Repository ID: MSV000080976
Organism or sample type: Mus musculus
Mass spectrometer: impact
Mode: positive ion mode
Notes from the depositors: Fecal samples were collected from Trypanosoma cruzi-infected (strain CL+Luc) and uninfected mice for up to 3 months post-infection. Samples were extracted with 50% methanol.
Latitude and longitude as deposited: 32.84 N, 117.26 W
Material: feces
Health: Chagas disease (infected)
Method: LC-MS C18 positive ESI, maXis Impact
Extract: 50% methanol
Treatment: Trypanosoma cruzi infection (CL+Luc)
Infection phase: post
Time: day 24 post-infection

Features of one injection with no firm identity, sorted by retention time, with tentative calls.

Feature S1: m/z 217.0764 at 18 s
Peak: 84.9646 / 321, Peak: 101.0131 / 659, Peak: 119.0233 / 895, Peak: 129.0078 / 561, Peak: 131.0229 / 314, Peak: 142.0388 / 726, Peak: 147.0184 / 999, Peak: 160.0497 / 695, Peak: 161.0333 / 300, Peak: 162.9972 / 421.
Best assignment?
No annotation.

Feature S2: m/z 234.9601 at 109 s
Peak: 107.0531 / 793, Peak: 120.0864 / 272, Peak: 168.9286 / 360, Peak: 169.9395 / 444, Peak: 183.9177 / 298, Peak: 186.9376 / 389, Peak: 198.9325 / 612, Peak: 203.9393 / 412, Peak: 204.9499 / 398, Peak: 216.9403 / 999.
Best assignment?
Reads as inorganic or metal-containing ion. (p = 0.80)

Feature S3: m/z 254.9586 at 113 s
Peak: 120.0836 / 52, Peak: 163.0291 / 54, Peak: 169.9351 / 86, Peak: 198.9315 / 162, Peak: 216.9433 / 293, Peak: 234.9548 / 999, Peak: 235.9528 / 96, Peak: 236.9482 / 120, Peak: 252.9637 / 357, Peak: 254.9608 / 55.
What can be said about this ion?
Reads as inorganic or metal-containing ion. (p = 0.80)

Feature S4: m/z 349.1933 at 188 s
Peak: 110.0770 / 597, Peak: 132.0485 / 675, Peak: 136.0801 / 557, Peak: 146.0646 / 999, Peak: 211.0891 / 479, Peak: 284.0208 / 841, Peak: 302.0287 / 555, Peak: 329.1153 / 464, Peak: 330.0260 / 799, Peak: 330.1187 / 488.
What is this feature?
No confident match or formula.

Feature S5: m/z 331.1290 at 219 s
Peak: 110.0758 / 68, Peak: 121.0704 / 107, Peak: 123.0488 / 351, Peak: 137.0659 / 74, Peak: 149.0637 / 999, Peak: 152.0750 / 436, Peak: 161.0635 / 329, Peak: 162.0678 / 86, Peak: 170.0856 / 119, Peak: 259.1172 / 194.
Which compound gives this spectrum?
Tentative formulas, best first: C18H17F2N2O2+ 0.76. The first would be C18H16F2N2O2 as [M+H]+.

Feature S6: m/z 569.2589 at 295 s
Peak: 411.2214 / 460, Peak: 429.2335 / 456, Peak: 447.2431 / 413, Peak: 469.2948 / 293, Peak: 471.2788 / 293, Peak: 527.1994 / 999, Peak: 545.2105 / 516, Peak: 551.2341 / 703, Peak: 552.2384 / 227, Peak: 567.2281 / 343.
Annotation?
Mass differences fit H3PO4 to 471.2788.

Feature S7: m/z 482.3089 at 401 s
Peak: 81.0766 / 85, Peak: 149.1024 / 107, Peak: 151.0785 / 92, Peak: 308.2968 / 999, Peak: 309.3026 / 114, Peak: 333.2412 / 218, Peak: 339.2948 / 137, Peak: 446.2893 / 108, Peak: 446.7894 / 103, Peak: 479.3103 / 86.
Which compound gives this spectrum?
Mass differences fit 2 H2O to 446.2893. Tentative formulas, best first: C23H49NO5PS+ 0.10.
